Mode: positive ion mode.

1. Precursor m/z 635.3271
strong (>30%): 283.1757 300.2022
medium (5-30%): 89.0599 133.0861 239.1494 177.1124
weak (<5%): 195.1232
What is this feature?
By mass alone: 89.0599 C4H9O2+. Often a marker: 89.0599 (polyethylene glycol unit); isomers are possible. It comes off at 147 s.

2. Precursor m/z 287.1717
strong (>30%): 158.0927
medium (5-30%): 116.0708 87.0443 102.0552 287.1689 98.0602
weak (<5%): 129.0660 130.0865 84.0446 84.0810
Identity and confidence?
Likely formula C12H22N4O4 ([M+H]+, ion C12H23N4O4+). Class: Carboxylic acids and derivatives. This scan alone may not settle the call. Confidence 0.70. It comes off at 147 s.
Assigned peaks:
87.0443: C4H7O2+
98.0602: C5H8NO+ loss of C7H15N3O3
102.0552: C4H8NO2+ loss of C8H15N3O2
116.0708: C5H10NO2+ loss of C7H13N3O2
129.0660: C5H9N2O2+ loss of C7H14N2O2
158.0927: C6H12N3O2+ loss of C6H11NO2
287.1689: C12H23N4O4+ precursor

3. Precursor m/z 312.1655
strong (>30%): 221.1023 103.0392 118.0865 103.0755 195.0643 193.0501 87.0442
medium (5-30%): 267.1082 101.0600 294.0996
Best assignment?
Tentative composition C12H26NO8+. Confidence 0.79. It comes off at 149 s.
Assigned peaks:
87.0442: C4H7O2+
101.0600: C5H9O2+
103.0392: C4H7O3+
103.0755: C5H11O2+
221.1023: C9H17O6+ loss of C3H9NO2
267.1082: C10H19O8+ loss of C2H7N

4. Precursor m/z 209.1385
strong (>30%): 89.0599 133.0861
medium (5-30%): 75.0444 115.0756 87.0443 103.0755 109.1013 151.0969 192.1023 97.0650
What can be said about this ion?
Likely formula C9H20O5 ([M+H]+, ion C9H21O5+). Confidence 0.85. It comes off at 149 s.
Assigned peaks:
75.0444: C3H7O2+ loss of C6H14O3
87.0443: C4H7O2+ loss of C5H14O3
89.0599: C4H9O2+ loss of C5H12O3
97.0650: C6H9O+ loss of C3H12O4
103.0755: C5H11O2+ loss of C4H10O3
109.1013: C8H13+ loss of CH8O5
115.0756: C6H11O2+ loss of C3H10O3
151.0969: C6H15O4+ loss of C3H6O

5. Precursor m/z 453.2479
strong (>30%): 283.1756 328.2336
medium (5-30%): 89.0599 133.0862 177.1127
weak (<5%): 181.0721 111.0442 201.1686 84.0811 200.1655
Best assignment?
By mass alone: 89.0599 C4H9O2+. Often a marker: 89.0599 (polyethylene glycol unit); isomers are possible. It comes off at 150 s.

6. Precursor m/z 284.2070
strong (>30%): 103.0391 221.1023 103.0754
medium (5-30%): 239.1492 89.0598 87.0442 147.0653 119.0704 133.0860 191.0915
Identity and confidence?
Tentative composition C12H30NO6+. Confidence 0.59. It comes off at 150 s.
Assigned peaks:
87.0442: C4H7O2+ loss of C8H23NO4
89.0598: C4H9O2+ loss of C8H21NO4
103.0391: C4H7O3+ loss of C8H23NO3
103.0754: C5H11O2+ loss of C7H19NO4
119.0704: C5H11O3+ loss of C7H19NO3
147.0653: C6H11O4+ loss of C6H19NO2
239.1492: C10H23O6+ loss of C2H7N

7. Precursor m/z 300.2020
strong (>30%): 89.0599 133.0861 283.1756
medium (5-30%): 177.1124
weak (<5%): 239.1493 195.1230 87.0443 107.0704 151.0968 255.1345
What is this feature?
[M+NH4]+ of C12H26O7, probably Hexaethylene glycol, OCCOCCOCCOCCOCCOCCO. Confidence 0.77. It comes off at 151 s.
Possible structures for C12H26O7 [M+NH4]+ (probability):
77% Hexaethylene glycol, OCCOCCOCCOCCOCCOCCO
23% something else
Assigned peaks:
89.0599: C4H9O2+ (*CCOCCO)
283.1756: C12H27O7+ loss of NH3

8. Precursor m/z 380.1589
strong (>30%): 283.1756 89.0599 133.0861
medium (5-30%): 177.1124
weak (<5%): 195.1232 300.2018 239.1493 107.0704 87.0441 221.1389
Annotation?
Tentatively O=S(=O)(O)OCCOCCOCCOCCOCCOCCO (C12H26O10S, [M+NH4]+). Class: Organic sulfuric acids and derivatives. Confidence 0.63. It comes off at 151 s.
Possible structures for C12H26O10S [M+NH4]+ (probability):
63% O=S(=O)(O)OCCOCCOCCOCCOCCOCCO
37% something else
Assigned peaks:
89.0599: C4H9O2+
177.1124: C8H17O4+
283.1756: C12H27O7+ loss of H3NO3S

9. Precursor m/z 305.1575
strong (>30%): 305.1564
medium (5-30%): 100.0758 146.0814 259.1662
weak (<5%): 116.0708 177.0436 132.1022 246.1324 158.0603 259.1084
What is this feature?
Ion formula C12H26NaO7+; adduct and structure open. This ion alone may not settle the call. It comes off at 152 s.

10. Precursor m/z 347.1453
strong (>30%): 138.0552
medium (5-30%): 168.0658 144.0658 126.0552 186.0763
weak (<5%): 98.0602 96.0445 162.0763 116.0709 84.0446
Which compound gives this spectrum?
Tentatively (NAM)-A, CC(=O)NC1C(O)OC(CO)C(O)C1OC(C)C(=O)NC(C)C(=O)O (C14H24N2O9, [M+H-H2O]+). Class: Organooxygen compounds. Confidence 0.51. It comes off at 153 s.
Possible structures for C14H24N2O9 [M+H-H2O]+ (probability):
51% (NAM)-A, CC(=O)NC1C(O)OC(CO)C(O)C1OC(C)C(=O)NC(C)C(=O)O
49% something else
Assigned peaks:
96.0445: C5H6NO+
98.0602: C5H8NO+
126.0552: C6H8NO2+
138.0552: C7H8NO2+
144.0658: C6H10NO3+
162.0763: C6H12NO4+ loss of C8H11NO4
168.0658: C8H10NO3+ loss of C6H13NO5
186.0763: C8H12NO4+ loss of C6H11NO4

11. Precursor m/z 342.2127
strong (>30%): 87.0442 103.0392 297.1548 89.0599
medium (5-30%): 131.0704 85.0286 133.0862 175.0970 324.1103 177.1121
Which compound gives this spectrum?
Likely formula C14H28O8 ([M+NH4]+, ion C14H32NO8+). Confidence 0.89. It comes off at 154 s.
Possible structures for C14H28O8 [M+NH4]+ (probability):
12% CCOC(=O)COCCOCCOCCOCCOCCO
9% formylmethyl hexaethylene glycol, O=CCOCCOCCOCCOCCOCCOCCO
79% something else
Assigned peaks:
85.0286: C4H5O2+
87.0442: C4H7O2+
89.0599: C4H9O2+
103.0392: C4H7O3+
131.0704: C6H11O3+
175.0970: C8H15O4+ loss of C6H17NO4
177.1121: C8H17O4+ loss of C6H15NO4
297.1548: C12H25O8+ loss of C2H7N

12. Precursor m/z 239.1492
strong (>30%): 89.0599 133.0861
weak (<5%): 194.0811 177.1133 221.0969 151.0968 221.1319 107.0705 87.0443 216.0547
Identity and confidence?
[M+H]+ of C10H22O6; a weak lead is pentaethylene glycol, OCCOCCOCCOCCOCCO or something close to it. Class: Organooxygen compounds. Confidence 0.58. It comes off at 156 s.
Possible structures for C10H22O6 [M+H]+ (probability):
43% pentaethylene glycol, OCCOCCOCCOCCOCCO
57% something else
Assigned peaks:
89.0599: C4H9O2+ loss of C6H14O4
177.1133: C8H17O4+ loss of C2H6O2

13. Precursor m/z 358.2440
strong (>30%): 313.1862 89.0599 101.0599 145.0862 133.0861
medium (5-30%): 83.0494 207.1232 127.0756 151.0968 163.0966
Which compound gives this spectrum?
Likely formula C15H32O8 ([M+NH4]+, ion C15H36NO8+). Confidence 0.83. It comes off at 158 s.
Assigned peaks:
83.0494: C5H7O+
89.0599: C4H9O2+
101.0599: C5H9O2+
127.0756: C7H11O2+
145.0862: C7H13O3+
151.0968: C6H15O4+
163.0966: C7H15O4+ loss of C8H21NO4
313.1862: C13H29O8+ loss of C2H7N

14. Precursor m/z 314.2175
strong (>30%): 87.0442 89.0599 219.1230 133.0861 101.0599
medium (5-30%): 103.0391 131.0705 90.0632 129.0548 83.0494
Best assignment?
Tentative composition C13H32NO7+. Confidence 0.62. It comes off at 158 s.
Assigned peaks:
83.0494: C5H7O+
87.0442: C4H7O2+
89.0599: C4H9O2+
101.0599: C5H9O2+
103.0391: C4H7O3+
129.0548: C6H9O3+ loss of C7H23NO4
131.0705: C6H11O3+ loss of C7H21NO4
219.1230: C10H19O5+ loss of C3H13NO2

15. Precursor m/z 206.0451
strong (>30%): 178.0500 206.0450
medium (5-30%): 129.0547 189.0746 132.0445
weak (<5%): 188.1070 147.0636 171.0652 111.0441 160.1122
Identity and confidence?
[M+H]+ of C10H7NO4, probably xanthurenic acid, O=C(O)c1cc(O)c2cccc(O)c2n1. Class: Quinolines and derivatives. This scan alone may not settle the call. Confidence 0.70. It comes off at 159 s.
Possible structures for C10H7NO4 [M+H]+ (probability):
70% xanthurenic acid, O=C(O)c1cc(O)c2cccc(O)c2n1
30% something else
Assigned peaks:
132.0445: C8H6NO+ loss of C2H2O3
178.0500: C9H8NO3+ loss of CO
206.0450: C10H8NO4+ precursor

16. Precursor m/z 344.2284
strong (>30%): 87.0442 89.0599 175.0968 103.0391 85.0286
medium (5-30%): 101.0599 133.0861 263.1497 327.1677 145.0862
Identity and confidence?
[M+NH4]+ of C14H30O8; a weak lead is heptaethylene glycol, OCCOCCOCCOCCOCCOCCOCCO or something close to it. Confidence 0.62. It comes off at 160 s.
Possible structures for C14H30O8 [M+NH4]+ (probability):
25% heptaethylene glycol, OCCOCCOCCOCCOCCOCCOCCO
75% something else
Assigned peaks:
85.0286: C4H5O2+
87.0442: C4H7O2+
89.0599: C4H9O2+
101.0599: C5H9O2+
103.0391: C4H7O3+
145.0862: C7H13O3+ loss of C7H21NO5
175.0968: C8H15O4+ loss of C6H19NO4
263.1497: C12H23O6+ loss of C2H11NO2

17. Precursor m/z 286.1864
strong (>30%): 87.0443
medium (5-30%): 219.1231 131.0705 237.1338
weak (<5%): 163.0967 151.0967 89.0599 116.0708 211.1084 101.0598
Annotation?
Likely formula C11H24O7 ([M+NH4]+, ion C11H28NO7+). Class: Organooxygen compounds. Confidence 0.86. It comes off at 162 s.
Possible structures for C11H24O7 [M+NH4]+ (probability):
23% COC(O)COCCOCCOCCOCCO
77% something else
Assigned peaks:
87.0443: C4H7O2+ loss of C7H21NO5
89.0599: C4H9O2+ loss of C7H19NO5
131.0705: C6H11O3+ loss of C5H17NO4
151.0967: C6H15O4+ loss of C5H13NO3
219.1231: C10H19O5+ loss of CH9NO2
237.1338: C10H21O6+ loss of CH7NO

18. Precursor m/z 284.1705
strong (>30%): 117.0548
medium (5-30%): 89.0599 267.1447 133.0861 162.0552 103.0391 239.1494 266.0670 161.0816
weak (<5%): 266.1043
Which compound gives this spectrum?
Tentatively COC(=O)COCCOCCOCCOCCO (C11H22O7, [M+NH4]+). Confidence 0.66. It comes off at 165 s.
Possible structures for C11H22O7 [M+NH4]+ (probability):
66% COC(=O)COCCOCCOCCOCCO
34% something else
Assigned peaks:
89.0599: C4H9O2+ loss of C7H17NO5
103.0391: C4H7O3+ loss of C7H19NO4
117.0548: C5H9O3+ loss of C6H17NO4
239.1494: C10H23O6+ loss of CH3NO
267.1447: C11H23O7+ loss of NH3

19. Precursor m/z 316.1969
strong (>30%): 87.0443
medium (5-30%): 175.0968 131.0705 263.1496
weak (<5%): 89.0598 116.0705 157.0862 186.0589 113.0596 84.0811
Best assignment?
Tentative composition C12H30NO8+. Confidence 0.66. It comes off at 167 s.
Assigned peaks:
87.0443: C4H7O2+
131.0705: C6H11O3+ loss of C6H19NO5
263.1496: C12H23O6+ loss of 2 H2O + NH3

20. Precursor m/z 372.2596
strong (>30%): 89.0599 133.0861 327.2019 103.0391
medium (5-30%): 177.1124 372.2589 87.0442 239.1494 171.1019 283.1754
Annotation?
Likely formula C16H34O8 ([M+NH4]+, ion C16H38NO8+). Class: Organooxygen compounds. Confidence 0.85. It comes off at 167 s.
Possible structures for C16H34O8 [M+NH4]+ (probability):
30% CCOCCOCCOCCOCCOCCOCCOCCO
5% CCC(O)COCCOCCOCCOCCOCCOCCO
65% something else
Assigned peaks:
87.0442: C4H7O2+
89.0599: C4H9O2+
103.0391: C4H7O3+
171.1019: C9H15O3+
177.1124: C8H17O4+ loss of C8H21NO4
239.1494: C10H23O6+ loss of C6H15NO2
283.1754: C12H27O7+ loss of C4H11NO
327.2019: C14H31O8+ loss of C2H7N
372.2589: C16H38NO8+ precursor

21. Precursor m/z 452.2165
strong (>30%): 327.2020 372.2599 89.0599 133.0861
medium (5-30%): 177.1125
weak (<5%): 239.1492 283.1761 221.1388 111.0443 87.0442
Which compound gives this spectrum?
Precursor loses SO3 to 372.2599. By mass alone: 89.0599 C4H9O2+. Often a marker: 89.0599 (polyethylene glycol unit); isomers are possible. It comes off at 168 s.

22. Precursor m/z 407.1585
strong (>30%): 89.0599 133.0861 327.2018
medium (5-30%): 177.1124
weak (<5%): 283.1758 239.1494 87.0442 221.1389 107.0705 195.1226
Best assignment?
[M+H]+ of C14H30O11S, probably O=S(=O)(O)OCCOCCOCCOCCOCCOCCOCCO. Class: Organic sulfuric acids and derivatives. Confidence 0.74. It comes off at 169 s.
Possible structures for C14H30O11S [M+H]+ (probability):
74% O=S(=O)(O)OCCOCCOCCOCCOCCOCCOCCO
26% something else
Assigned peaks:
89.0599: C4H9O2+ (*CCOCCO)
177.1124: C8H17O4+ (*CCOCCOCCOCCO)
327.2018: C14H31O8+ (*OCCOCCOCCOCCOCCOCCOCCO)

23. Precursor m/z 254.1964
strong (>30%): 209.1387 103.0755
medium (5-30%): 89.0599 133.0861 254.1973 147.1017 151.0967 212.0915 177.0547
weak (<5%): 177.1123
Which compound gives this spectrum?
Likely formula C11H24O5 ([M+NH4]+, ion C11H28NO5+). Class: Organooxygen compounds. Confidence 0.76. It comes off at 169 s.
Possible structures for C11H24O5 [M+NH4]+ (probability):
21% 1-[2-[2-(2-ethoxyethoxy)ethoxy]ethoxy]-2-methoxyethane, CCOCCOCCOCCOCCOC
79% something else
Assigned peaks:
89.0599: C4H9O2+ loss of C7H19NO3
103.0755: C5H11O2+ loss of C6H17NO3
151.0967: C6H15O4+ loss of C5H13NO
177.1123: C8H17O4+ loss of C3H11NO
209.1387: C9H21O5+ loss of C2H7N
254.1973: C11H28NO5+ precursor

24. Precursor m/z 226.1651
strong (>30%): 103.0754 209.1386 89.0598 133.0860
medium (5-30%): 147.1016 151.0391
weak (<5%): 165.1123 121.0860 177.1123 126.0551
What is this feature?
[M+NH4]+ of C9H20O5, probably COCCOCCOCCOCCO. Class: Organooxygen compounds. Confidence 0.81. It comes off at 169 s.
Possible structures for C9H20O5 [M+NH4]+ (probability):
81% COCCOCCOCCOCCO
19% something else
Assigned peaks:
89.0598: C4H9O2+ loss of C5H15NO3
103.0754: C5H11O2+ (*CCOCCOC)
147.1016: C7H15O3+ (*CCOCCOCCOC)
165.1123: C7H17O4+ loss of C2H7NO
209.1386: C9H21O5+ loss of NH3

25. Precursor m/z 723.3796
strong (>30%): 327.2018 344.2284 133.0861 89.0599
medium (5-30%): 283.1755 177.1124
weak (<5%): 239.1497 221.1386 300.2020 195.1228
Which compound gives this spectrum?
By mass alone: 89.0599 C4H9O2+. Often a marker: 89.0599 (polyethylene glycol unit); isomers are possible. It comes off at 172 s.

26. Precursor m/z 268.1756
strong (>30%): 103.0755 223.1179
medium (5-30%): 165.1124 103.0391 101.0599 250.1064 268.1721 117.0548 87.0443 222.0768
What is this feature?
Likely formula C11H22O6 ([M+NH4]+, ion C11H26NO6+). Confidence 0.81. It comes off at 173 s.
Assigned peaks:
87.0443: C4H7O2+ loss of C7H19NO4
101.0599: C5H9O2+ loss of C6H17NO4
103.0391: C4H7O3+ loss of C7H19NO3
103.0755: C5H11O2+ loss of C6H15NO4
117.0548: C5H9O3+ loss of C6H17NO3
165.1124: C7H17O4+ loss of C4H9NO2
223.1179: C9H19O6+ loss of C2H7N

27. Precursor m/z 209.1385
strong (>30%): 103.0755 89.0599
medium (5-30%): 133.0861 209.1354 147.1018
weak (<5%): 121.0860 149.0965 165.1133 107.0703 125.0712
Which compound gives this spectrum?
[M+H]+ of C9H20O5, probably COCCOCCOCCOCCO. Class: Organooxygen compounds. Confidence 0.82. It comes off at 173 s.
Possible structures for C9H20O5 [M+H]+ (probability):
82% COCCOCCOCCOCCO
18% something else
Assigned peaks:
89.0599: C4H9O2+ loss of C5H12O3
103.0755: C5H11O2+ (*CCOCCOC)
147.1018: C7H15O3+ (*CCOCCOCCOC)

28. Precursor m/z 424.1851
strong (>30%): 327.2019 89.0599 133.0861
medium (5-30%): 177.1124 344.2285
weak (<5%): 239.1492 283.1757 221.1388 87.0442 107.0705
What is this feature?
Tentatively O=S(=O)(O)OCCOCCOCCOCCOCCOCCOCCO (C14H30O11S, [M+NH4]+). Confidence 0.69. It comes off at 174 s.
Possible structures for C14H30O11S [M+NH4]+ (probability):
69% O=S(=O)(O)OCCOCCOCCOCCOCCOCCOCCO
31% something else
Assigned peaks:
89.0599: C4H9O2+
177.1124: C8H17O4+
327.2019: C14H31O8+ loss of H3NO3S

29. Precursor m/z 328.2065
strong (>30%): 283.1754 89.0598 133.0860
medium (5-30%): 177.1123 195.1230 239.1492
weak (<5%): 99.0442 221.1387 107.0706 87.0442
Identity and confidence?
By mass alone: 89.0598 C4H9O2+. Often a marker: 89.0598 (polyethylene glycol unit); isomers are possible. It comes off at 175 s.

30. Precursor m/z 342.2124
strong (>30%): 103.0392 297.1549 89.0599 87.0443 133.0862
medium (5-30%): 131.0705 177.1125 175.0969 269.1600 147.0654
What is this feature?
[M+NH4]+ of C14H28O8; a weak lead is CCOC(=O)COCCOCCOCCOCCOCCO or something close to it. Confidence 0.51. It comes off at 176 s.
Possible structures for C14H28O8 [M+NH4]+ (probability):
42% CCOC(=O)COCCOCCOCCOCCOCCO
58% something else
Assigned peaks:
87.0443: C4H7O2+
89.0599: C4H9O2+
103.0392: C4H7O3+
131.0705: C6H11O3+
147.0654: C6H11O4+ loss of C8H21NO4
175.0969: C8H15O4+ loss of C6H17NO4
177.1125: C8H17O4+ loss of C6H15NO4
269.1600: C11H25O7+ loss of C3H7NO
297.1549: C12H25O8+ loss of C2H7N

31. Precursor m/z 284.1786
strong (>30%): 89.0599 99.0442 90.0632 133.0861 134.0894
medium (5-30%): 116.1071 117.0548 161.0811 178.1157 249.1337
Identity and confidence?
Tentatively Hexaethylene glycol, OCCOCCOCCOCCOCCOCCO (C12H26O7, [M+H]+). The selected precursor is its M+1 isotope peak. Confidence 0.53. It comes off at 176 s.

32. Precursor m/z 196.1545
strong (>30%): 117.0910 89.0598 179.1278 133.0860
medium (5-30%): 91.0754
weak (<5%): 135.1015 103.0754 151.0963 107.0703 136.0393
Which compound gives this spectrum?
[M+NH4]+ of C8H18O4, probably 2-[2-(2-Ethoxyethoxy)ethoxy]ethanol, CCOCCOCCOCCO. Confidence 0.74. It comes off at 176 s.
Possible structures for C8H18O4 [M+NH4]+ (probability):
74% 2-[2-(2-Ethoxyethoxy)ethoxy]ethanol, CCOCCOCCOCCO
26% something else
Assigned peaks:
89.0598: C4H9O2+ loss of C4H13NO2
91.0754: C4H11O2+ loss of C4H11NO2
117.0910: C6H13O2+ (*CCOCCOCC)
179.1278: C8H19O4+ loss of NH3

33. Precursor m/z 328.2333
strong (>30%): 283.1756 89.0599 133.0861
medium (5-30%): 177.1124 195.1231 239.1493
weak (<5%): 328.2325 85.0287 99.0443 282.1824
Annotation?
Tentatively CCOCCOCCOCCOCCOCCOCCO (C14H30O7, [M+NH4]+). Class: Organooxygen compounds. Confidence 0.63. It comes off at 177 s.
Possible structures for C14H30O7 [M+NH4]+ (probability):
63% CCOCCOCCOCCOCCOCCOCCO
37% something else
Assigned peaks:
89.0599: C4H9O2+
177.1124: C8H17O4+ loss of C6H17NO3
195.1231: C8H19O5+ loss of C6H15NO2
239.1493: C10H23O6+ loss of C4H11NO
283.1756: C12H27O7+ loss of C2H7N
328.2325: C14H34NO7+ precursor

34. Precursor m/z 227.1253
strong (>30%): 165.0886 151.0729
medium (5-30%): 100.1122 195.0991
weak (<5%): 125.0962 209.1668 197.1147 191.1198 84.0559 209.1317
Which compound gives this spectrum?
Precursor loses CH4O to 195.0991. It comes off at 178 s.

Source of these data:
Source given for the study: environmental samples
Mass spectrometer: Q Exactive
Preparation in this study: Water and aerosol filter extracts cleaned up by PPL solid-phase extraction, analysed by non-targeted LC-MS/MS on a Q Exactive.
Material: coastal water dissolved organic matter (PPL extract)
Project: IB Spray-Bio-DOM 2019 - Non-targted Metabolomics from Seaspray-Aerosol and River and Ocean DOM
